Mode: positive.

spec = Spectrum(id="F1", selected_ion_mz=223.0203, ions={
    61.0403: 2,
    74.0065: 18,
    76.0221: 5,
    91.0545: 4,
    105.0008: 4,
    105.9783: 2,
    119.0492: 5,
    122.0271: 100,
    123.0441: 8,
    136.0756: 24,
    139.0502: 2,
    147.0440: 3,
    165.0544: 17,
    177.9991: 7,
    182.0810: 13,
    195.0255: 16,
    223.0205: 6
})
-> The ion is C6H11N2O3S2+. Class: Carboxylic acids and derivatives. Confidence 0.94. Observed at 1.5 min.
Structure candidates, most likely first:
  Cystine, NC(CSSCC(N)C(=O)O)C(=O)O as [M+H-H2O]+ 0.30
  7-amino-6-oxo-1,2,5-dithiazocane-4-carboxylic acid, NC1CSSCC(C(=O)O)NC1=O as [M+H]+ 0.14
  3,8-diamino-1,5,6-oxadithionane-2,9-dione, NC1CSSCC(N)C(=O)OC1=O as [M+H]+ 0.04
  something else 0.52
Annotated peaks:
  74.0065: C2H4NS+
  76.0221: C2H6NS+
  105.0008: C3H5O2S+
  122.0271: C3H8NO2S+
  177.9991: C5H8NO2S2+ loss of CH3NO
  195.0255: C5H11N2O2S2+ loss of CO
  223.0205: C6H11N2O3S2+ (precursor)

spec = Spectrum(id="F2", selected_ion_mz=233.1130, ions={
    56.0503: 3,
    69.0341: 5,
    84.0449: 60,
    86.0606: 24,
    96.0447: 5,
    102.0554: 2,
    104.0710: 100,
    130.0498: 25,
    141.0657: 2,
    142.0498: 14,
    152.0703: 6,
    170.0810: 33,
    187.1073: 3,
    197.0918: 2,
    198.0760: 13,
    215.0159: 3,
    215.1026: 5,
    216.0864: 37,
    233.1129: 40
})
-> [M+H]+ of C9H16N2O5; best candidate, uncertain: CC(CNC(=O)CCC(N)C(=O)O)C(=O)O. Class: Carboxylic acids and derivatives. Confidence 0.55. Observed at 1.4 min.
Structure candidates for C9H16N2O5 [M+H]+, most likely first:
  CC(CNC(=O)CCC(N)C(=O)O)C(=O)O 0.55
  gamma-Glutamyl-GABA, NC(CCC(=O)NCCCC(=O)O)C(=O)O 0.14
  something else 0.31
Annotated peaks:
  69.0341: C4H5O+
  84.0449: C4H6NO+
  86.0606: C4H8NO+
  96.0447: C5H6NO+
  104.0710: C4H10NO2+
  130.0498: C5H8NO3+
  142.0498: C6H8NO3+ loss of C3H9NO2
  152.0703: C8H10NO2+ loss of CH7NO3
  170.0810: C8H12NO3+ loss of CH5NO2
  198.0760: C9H12NO4+ loss of H2O + NH3
  215.1026: C9H15N2O4+ loss of H2O
  216.0864: C9H14NO5+ loss of NH3
  233.1129: C9H17N2O5+ (precursor)

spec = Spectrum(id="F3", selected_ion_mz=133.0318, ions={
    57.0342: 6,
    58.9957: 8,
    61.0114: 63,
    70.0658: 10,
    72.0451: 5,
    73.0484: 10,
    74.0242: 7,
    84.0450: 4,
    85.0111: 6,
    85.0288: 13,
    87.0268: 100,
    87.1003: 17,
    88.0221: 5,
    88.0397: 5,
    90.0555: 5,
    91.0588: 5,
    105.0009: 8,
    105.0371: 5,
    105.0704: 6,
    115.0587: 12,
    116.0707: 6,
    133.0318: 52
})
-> Likely formula C5H8O2S ([M+H]+, ion C5H9O2S+). This scan alone may not settle the call. Confidence 0.87. Observed at 1.4 min.
Structure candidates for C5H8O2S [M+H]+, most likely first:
  3-methylsulfanyloxolan-2-one, CSC1CCOC1=O 0.38
  something else 0.62
Annotated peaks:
  57.0342: C3H5O+ loss of C2H4OS
  58.9957: C2H3S+ loss of C3H6O2
  61.0114: C2H5S+ loss of C3H4O2
  85.0111: C4H5S+ loss of CH4O2
  85.0288: C4H5O2+ loss of CH4S
  87.0268: C4H7S+ loss of CH2O2
  105.0009: C3H5O2S+ loss of C2H4
  105.0371: C4H9OS+ loss of CO
  133.0318: C5H9O2S+ (precursor)

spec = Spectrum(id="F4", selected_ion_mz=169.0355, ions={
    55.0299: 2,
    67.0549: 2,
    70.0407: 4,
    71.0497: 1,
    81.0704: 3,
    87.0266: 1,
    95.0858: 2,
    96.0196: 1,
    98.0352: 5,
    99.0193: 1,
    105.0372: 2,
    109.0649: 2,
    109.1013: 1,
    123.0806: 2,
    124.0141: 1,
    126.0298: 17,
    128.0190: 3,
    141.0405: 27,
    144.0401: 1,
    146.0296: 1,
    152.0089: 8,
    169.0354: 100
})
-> [M+H]+ of C5H4N4O3, probably Uric acid, O=c1[nH]c(=O)c2[nH]c(O)nc2[nH]1. Class: Imidazopyrimidines. Confidence 0.86. Observed at 1.5 min.
Structure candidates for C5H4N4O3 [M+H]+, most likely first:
  Uric acid, O=c1[nH]c(=O)c2[nH]c(O)nc2[nH]1 0.86
  2,4-dihydro-1H-pyrazolo[4,3-d]pyrimidine-3,5,7-trione, O=c1[nH]c(=O)c2[nH][nH]c(=O)c2[nH]1 0.04
  something else 0.10
Annotated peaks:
  55.0299: C2H3N2+
  98.0352: C3H4N3O+ loss of C2HNO2
  126.0298: C4H4N3O2+ loss of HNCO
  141.0405: C4H5N4O2+ loss of CO
  169.0354: C5H5N4O3+ (precursor)

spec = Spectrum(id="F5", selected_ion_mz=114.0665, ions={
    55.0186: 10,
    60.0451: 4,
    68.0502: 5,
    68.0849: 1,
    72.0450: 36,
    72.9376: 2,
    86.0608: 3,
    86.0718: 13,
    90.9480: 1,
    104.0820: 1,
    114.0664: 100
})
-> The ion is C4H8N3O+. Class: Carboxylic acids and derivatives. Confidence 0.99. Observed at 1.4 min.
Structure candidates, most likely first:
  Creatine, CN(CC(=O)O)C(=N)N as [M+H-H2O]+ 0.30
  Creatinine, CN1CC(=O)NC1=N as [M+H]+ 0.04
  something else 0.66
Annotated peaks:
  55.0186: C3H3O+ loss of CH5N3
  60.0451: C2H6NO+ loss of C2H2N2
  72.0450: C3H6NO+ loss of CH2N2
  86.0718: C3H8N3+ loss of CO
  114.0664: C4H8N3O+ (precursor)

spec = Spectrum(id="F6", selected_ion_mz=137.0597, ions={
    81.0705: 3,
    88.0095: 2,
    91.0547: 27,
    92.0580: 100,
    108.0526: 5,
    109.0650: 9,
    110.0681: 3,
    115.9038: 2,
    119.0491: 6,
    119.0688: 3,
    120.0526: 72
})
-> Likely formula C8H8O2 ([M+H]+, ion C8H9O2+). Some main peaks are unassigned, so the spectrum may be mixed. Observed at 1.5 min.

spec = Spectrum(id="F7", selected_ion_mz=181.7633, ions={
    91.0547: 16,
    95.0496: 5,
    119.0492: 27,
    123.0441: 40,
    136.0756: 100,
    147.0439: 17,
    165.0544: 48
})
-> No confident match or formula. Observed at 1.5 min.

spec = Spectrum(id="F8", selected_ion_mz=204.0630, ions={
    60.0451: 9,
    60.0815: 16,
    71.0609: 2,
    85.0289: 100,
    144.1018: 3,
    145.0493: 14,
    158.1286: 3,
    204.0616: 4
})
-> [M+Na]+ of C9H11NO3, probably Tyrosine, NC(Cc1ccc(O)cc1)C(=O)O. Class: Carboxylic acids and derivatives. Another ion of the same compound would help confirm this. Confidence 0.86. Observed at 1.5 min.
Annotated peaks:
  60.0451: C2H6NO+
  85.0289: C4H5O2+
  145.0493: C7H8NNaO+•
  204.0616: C9H11NNaO3+ (precursor)

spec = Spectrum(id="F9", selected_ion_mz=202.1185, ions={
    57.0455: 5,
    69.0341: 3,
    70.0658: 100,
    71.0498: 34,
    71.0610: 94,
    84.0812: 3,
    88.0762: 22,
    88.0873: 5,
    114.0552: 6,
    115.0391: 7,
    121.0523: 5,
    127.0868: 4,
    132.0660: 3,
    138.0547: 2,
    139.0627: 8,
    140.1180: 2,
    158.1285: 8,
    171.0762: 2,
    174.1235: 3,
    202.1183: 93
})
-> [M+H]+ of C8H15N3O3; best candidate, uncertain: 2-Oxo-5-(3,3-dimethylguanidine-1-yl)pentanoic acid, CN(C)C(N)=NCCCC(=O)C(=O)O. Confidence 0.60. Observed at 1.4 min.
Structure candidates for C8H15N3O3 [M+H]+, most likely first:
  2-Oxo-5-(3,3-dimethylguanidine-1-yl)pentanoic acid, CN(C)C(N)=NCCCC(=O)C(=O)O 0.60
  5-(3,3'-dimethylguanidino)-2-oxopentanoate, CN=C(NC)NCCCC(=O)C(=O)O 0.33
  something else 0.07
Annotated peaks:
  57.0455: C2H5N2+
  70.0658: C4H8N+
  71.0498: C4H7O+
  71.0610: C3H7N2+
  88.0762: C4H10NO+
  88.0873: C3H10N3+
  114.0552: C5H8NO2+ loss of C3H8N2O
  115.0391: C5H7O3+ loss of C3H9N3
  158.1285: C7H16N3O+ loss of CO2
  202.1183: C8H16N3O3+ (precursor)

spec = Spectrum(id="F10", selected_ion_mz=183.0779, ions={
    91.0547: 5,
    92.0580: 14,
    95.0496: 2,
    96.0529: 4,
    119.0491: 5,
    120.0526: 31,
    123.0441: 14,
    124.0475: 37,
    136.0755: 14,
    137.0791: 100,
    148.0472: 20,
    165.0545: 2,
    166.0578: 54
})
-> The ion is C11H12NaO+. Another ion of the same compound would help confirm this. Some main peaks are unassigned, so the spectrum may be mixed. Observed at 1.4 min.

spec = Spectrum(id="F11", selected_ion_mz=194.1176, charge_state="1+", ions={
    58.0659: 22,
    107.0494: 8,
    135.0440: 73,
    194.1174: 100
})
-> [M]+ of C11H16NO2; best candidate, uncertain: (4-carboxyphenyl)methyl-trimethylazanium, C[N+](C)(C)Cc1ccc(C(=O)O)cc1. Confidence 0.58. Observed at 1.4 min.
Structure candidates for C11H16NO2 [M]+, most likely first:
  (4-carboxyphenyl)methyl-trimethylazanium, C[N+](C)(C)Cc1ccc(C(=O)O)cc1 0.58
  (3-carboxyphenyl)methyl-trimethylazanium, C[N+](C)(C)Cc1cccc(C(=O)O)c1 0.06
  something else 0.36
Annotated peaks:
  58.0659: C3H8N+
  107.0494: C7H7O+ loss of C4H9NO
  135.0440: C8H7O2+ loss of C3H9N
  194.1174: C11H16NO2+ (precursor)

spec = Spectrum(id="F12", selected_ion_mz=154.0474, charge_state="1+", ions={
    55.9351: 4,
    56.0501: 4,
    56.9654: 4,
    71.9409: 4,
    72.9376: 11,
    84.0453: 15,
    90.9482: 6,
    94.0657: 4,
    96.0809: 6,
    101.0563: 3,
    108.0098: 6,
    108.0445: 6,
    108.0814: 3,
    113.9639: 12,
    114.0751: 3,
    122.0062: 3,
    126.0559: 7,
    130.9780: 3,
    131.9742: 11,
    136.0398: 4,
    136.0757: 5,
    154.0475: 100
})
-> The ion is C5H9NNaO3+. Another ion of the same compound would help confirm this. Observed at 1.4 min.

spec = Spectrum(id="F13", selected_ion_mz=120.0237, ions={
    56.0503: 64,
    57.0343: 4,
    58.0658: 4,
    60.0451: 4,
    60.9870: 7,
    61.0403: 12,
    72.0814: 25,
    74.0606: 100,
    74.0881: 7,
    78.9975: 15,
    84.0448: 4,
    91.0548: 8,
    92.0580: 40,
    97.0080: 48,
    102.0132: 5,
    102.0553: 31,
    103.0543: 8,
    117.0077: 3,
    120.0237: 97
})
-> No confident match or formula. Observed at 1.5 min.

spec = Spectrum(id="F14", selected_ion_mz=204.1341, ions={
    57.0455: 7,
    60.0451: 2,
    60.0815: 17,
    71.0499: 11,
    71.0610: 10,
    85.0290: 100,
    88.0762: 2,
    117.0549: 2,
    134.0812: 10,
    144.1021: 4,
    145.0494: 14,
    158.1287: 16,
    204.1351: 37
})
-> Likely formula C8H17N3O3 ([M+H]+, ion C8H18N3O3+). Confidence 0.88. Observed at 1.4 min.
Structure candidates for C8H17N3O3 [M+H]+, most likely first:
  CN=C(NC)NCCCC(O)C(=O)O (in silico) 0.19
  something else 0.81
Annotated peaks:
  57.0455: C2H5N2+
  60.0815: C3H10N+
  71.0499: C4H7O+
  71.0610: C3H7N2+
  85.0290: C4H5O2+
  134.0812: C5H12NO3+ loss of C3H6N2
  158.1287: C7H16N3O+ loss of CH2O2
  204.1351: C8H18N3O3+ (precursor)

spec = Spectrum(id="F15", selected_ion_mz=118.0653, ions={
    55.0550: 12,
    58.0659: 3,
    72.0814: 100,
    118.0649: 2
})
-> The ion is C8H8N+. Some main peaks are unassigned, so the spectrum may be mixed. Observed at 1.5 min.

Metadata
Organism: Homo sapiens
Study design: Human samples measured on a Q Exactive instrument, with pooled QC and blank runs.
Method: Q Exactive
Study: data grenoble-08-06-2020-blabla
